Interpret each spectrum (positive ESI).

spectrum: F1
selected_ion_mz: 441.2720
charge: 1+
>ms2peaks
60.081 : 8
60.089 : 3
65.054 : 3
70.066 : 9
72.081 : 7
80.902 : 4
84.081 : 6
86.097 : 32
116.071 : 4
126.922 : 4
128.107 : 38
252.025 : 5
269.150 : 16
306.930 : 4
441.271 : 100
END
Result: Fragments with one fitting formula: 128.107 C7H14NO+, 116.071 C5H10NO2+, 86.097 C5H12N+, 84.081 C5H10N+, 72.081 C4H10N+, 70.066 C4H8N+, 60.081 C3H10N+. No confident formula. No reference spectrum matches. Observed at 1.8 min.

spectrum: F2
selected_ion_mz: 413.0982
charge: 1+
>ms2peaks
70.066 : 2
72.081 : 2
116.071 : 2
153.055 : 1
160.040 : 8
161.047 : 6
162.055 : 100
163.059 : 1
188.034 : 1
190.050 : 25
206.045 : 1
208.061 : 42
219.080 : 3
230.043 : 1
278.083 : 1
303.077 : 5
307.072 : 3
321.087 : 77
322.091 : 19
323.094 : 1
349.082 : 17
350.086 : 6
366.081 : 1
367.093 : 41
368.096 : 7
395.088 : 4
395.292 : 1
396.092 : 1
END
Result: Best ion formula, uncertain: C20H17N2O8+. (p = 0.65). Observed at 1.9 min.
Assigned peaks: 160.040 C9H6NO2+ | 162.055 C9H8NO2+ | 190.050 C10H8NO3+ | 208.061 C10H10NO4+ | 303.077 C18H11N2O3+ | 321.087 C18H13N2O4+ (loss of C2H4O4) | 349.082 C19H13N2O5+ (loss of CH2O2 + H2O) | 367.093 C19H15N2O6+ (loss of CH2O2) | 395.088 C20H15N2O7+ (loss of H2O)

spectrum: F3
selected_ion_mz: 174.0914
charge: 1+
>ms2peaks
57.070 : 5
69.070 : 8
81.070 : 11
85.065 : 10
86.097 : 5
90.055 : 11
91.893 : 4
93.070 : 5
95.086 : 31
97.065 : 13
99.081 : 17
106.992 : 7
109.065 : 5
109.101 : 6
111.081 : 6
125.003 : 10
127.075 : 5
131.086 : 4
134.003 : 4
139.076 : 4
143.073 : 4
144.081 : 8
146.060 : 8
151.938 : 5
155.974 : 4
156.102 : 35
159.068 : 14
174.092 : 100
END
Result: Ion formula C11H12NO+; adduct and structure open. Observed at 1.8 min.

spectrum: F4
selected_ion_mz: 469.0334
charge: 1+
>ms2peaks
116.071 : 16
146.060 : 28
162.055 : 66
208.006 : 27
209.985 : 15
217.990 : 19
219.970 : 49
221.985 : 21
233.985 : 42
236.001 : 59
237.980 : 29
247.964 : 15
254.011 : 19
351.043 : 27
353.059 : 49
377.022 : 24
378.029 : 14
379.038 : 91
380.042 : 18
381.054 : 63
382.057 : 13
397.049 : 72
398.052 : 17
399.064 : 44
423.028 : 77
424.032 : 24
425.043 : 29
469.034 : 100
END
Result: Neutral losses: CO2 to 425.043, CH2O2 to 423.028. Fragments with one fitting formula: 116.071 C5H10NO2+. No confident formula. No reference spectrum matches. Observed at 1.9 min.

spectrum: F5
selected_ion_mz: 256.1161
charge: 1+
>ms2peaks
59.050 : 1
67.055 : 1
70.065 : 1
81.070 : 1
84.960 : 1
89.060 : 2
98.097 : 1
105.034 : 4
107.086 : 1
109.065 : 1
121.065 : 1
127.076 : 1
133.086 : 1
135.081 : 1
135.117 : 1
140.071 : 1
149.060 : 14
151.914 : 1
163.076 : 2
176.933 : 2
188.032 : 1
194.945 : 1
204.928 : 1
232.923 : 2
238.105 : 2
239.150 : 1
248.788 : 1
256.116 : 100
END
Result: Best ion formula, uncertain: C10H19NNaO5+. This ion alone may not settle the call. (p = 0.89). Observed at 1.8 min.
Assigned peaks: 59.050 C3H7O+ | 67.055 C5H7+ | 70.065 C4H8N+ | 81.070 C6H9+ | 89.060 C4H9O2+ | 98.097 C6H12N+ | 105.034 C7H5O+ | 107.086 C8H11+ | 109.065 C7H9O+ | 121.065 C8H9O+ | 127.076 C7H11O2+ | 133.086 C6H13O3+ | 135.081 C9H11O+ | 135.117 C10H15+ | 140.071 C7H10NO2+ | 149.060 C9H9O2+ | 163.076 C10H11O2+ (loss of H8NNaO3) | 238.105 C10H17NNaO4+ (loss of H2O) | 256.116 precursor

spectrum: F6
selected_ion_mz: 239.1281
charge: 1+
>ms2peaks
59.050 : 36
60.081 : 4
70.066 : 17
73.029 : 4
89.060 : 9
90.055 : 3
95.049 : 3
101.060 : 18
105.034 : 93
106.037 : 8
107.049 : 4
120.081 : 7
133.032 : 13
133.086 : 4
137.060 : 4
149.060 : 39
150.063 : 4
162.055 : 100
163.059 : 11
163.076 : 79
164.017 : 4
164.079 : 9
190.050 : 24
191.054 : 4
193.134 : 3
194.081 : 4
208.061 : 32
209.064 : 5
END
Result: Fragments with one fitting formula: 120.081 C8H10N+, 101.060 C5H9O2+, 89.060 C4H9O2+, 70.066 C4H8N+, 59.050 C3H7O+. No confident formula. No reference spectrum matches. Observed at 1.9 min.

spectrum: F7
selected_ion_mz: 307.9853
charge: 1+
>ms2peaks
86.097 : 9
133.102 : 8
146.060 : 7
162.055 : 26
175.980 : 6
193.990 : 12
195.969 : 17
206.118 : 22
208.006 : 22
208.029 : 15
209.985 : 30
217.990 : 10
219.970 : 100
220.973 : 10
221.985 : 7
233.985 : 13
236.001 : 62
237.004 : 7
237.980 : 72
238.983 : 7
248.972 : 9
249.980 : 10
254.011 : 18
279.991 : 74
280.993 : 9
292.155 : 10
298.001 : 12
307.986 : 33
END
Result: Probably not a sample metabolite as such: iron adduct ion, FeC11H10NO6+. (p = 0.86). Observed at 1.9 min.

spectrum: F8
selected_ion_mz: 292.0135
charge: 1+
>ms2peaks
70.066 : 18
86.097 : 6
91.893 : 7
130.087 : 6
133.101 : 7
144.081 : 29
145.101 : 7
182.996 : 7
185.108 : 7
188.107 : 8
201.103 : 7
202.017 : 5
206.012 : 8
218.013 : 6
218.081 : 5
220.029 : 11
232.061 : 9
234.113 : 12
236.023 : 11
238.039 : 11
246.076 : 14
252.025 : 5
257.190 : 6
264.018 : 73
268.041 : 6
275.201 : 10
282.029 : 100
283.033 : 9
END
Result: Neutral losses: CO to 264.018. Fragments with one fitting formula: 86.097 C5H12N+, 70.066 C4H8N+. No confident formula. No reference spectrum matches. Observed at 1.8 min.

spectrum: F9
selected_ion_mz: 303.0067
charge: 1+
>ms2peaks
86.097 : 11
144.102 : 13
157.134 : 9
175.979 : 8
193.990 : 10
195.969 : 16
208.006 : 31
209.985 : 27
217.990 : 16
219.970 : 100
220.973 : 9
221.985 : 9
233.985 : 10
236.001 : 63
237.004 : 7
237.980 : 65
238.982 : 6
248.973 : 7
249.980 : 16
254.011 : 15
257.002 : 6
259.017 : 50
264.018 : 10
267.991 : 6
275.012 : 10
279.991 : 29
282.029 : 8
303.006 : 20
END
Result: Neutral losses: CO2 to 259.017. Fragments with one fitting formula: 86.097 C5H12N+. No confident formula. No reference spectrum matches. Observed at 1.9 min.

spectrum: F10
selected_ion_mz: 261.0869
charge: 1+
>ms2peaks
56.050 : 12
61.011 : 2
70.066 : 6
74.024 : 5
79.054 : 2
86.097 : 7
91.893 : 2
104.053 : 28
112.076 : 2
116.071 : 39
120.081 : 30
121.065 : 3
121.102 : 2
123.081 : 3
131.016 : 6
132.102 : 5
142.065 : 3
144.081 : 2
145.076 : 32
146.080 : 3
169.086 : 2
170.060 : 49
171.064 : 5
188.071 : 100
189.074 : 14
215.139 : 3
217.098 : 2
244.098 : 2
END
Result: [M+H]+ of C13H12N2O4; best candidate, uncertain: O=C(O)C1Cc2c([nH]c3ccccc23)C(C(=O)O)N1. (p = 0.53). Observed at 1.9 min.
Candidates for C13H12N2O4 [M+H]+, with the chance of each: O=C(O)C1Cc2c([nH]c3ccccc23)C(C(=O)O)N1 (53%) | O=CC(=O)NC(Cc1c[nH]c2ccccc12)C(=O)O (in silico) (3%) | other (44%)
Assigned peaks: 56.050 C3H6N+ | 70.066 C4H8N+ | 74.024 C2H4NO2+ | 120.081 C8H10N+ | 145.076 C9H9N2+ | 170.060 C11H8NO+ (loss of C2H5NO3) | 188.071 C11H10NO2+ (loss of C2H3NO2)

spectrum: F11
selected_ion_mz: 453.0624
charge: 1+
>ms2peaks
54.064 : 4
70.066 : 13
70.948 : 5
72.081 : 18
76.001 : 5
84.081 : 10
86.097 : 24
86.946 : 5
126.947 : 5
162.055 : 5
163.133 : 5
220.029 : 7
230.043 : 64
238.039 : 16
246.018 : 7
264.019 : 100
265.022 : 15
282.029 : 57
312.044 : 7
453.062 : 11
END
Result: Fragments with one fitting formula: 163.133 C8H19O3+, 86.097 C5H12N+, 84.081 C5H10N+, 72.081 C4H10N+, 70.066 C4H8N+. No confident formula. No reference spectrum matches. Observed at 1.9 min.

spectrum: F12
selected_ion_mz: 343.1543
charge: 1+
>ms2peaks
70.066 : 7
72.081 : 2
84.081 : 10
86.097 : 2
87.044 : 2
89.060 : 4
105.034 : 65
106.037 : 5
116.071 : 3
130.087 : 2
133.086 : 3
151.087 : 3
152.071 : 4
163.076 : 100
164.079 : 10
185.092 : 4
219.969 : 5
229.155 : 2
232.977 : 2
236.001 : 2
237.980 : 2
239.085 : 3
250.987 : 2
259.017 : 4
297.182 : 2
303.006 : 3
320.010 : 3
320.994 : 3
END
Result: Likely Di(propylene glycol) dibenzoate, CC(COCC(C)OC(=O)c1ccccc1)OC(=O)c1ccccc1 or a close isomer (C20H22O5, [M+H]+). A better scan would help confirm this. (p = 0.84). Observed at 1.9 min.
Candidates for C20H22O5 [M+H]+, with the chance of each: Di(propylene glycol) dibenzoate, CC(COCC(C)OC(=O)c1ccccc1)OC(=O)c1ccccc1 (43%) | 2-(2-benzoyloxypropoxy)propyl benzoate, CC(COC(=O)c1ccccc1)OCC(C)OC(=O)c1ccccc1 (14%) | 3-(3-benzoyloxypropoxy)propyl benzoate, O=C(OCCCOCCCOC(=O)c1ccccc1)c1ccccc1 (7%) | 2-(1-benzoyloxypropan-2-yloxy)propyl benzoate, CC(COC(=O)c1ccccc1)OC(C)COC(=O)c1ccccc1 (4%) | other (32%)
Assigned peaks: 105.034 C7H5O+ | 163.076 C10H11O2+

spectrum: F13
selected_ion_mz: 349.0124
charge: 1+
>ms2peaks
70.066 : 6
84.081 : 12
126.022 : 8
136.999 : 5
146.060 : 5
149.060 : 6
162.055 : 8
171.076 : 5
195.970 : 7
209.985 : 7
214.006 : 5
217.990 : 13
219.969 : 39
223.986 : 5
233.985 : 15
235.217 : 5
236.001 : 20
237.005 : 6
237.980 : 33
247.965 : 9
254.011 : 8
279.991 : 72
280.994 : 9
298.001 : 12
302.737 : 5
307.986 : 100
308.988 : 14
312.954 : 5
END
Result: Neutral losses: C5H7NO3 to 219.969. Fragments with one fitting formula: 84.081 C5H10N+, 70.066 C4H8N+. No confident formula. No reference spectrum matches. Observed at 1.8 min.

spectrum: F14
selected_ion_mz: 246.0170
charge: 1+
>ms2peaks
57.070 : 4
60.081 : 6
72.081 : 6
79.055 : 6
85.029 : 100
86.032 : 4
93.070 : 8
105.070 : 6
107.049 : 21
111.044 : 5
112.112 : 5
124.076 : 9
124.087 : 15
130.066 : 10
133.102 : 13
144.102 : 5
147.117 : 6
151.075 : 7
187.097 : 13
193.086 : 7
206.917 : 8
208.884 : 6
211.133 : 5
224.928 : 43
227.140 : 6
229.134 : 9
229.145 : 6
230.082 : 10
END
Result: Best ion formula, uncertain: C10H9KNO4+. This ion alone may not settle the call. (p = 0.72). Observed at 1.8 min.
Assigned peaks: 79.055 C6H7+ | 85.029 C4H5O2+ | 93.070 C7H9+ | 105.070 C8H9+ | 107.049 C7H7O+ | 111.044 C6H7O2+

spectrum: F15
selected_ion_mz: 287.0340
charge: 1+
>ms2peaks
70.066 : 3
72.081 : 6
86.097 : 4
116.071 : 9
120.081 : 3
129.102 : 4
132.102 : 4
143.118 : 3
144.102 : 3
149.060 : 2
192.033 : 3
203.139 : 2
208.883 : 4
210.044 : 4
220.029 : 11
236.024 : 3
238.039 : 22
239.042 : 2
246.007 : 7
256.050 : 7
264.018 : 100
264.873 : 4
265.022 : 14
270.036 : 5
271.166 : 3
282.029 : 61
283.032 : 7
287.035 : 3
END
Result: Fragments with one fitting formula: 72.081 C4H10N+. No confident formula. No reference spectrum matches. Observed at 1.9 min.

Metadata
Sample origin: Mus musculus
Mass spectrometer: Q Exactive
Material: feces
Method: C18 positive mode DDA Q Exactive
Title: Maternal Infant Mouse Antibiotics
Accession: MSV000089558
